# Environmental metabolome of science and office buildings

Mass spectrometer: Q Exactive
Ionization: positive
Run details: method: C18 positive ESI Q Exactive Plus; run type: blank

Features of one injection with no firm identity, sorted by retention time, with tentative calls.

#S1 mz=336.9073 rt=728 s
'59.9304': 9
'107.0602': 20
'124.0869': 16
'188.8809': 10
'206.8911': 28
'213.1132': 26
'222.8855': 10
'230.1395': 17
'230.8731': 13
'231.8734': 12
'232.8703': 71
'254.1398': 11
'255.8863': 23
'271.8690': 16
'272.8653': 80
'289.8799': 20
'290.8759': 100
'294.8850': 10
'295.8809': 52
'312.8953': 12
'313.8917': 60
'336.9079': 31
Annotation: Likely inorganic or metal-containing ion.

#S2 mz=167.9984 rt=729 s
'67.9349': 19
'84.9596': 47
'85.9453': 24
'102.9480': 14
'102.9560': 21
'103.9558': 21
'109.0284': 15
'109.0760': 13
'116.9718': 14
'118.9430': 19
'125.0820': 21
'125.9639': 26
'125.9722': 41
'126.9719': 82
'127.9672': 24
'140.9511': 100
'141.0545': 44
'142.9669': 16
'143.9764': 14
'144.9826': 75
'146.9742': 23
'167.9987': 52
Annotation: Likely inorganic or metal-containing ion.

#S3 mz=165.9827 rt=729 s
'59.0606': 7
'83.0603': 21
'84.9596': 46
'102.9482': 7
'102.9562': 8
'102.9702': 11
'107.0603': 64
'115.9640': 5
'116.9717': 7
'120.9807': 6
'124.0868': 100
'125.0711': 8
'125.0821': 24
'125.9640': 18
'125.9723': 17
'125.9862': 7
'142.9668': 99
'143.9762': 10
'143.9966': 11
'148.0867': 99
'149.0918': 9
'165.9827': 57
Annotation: Likely inorganic or metal-containing ion. This scan alone may not settle the call.
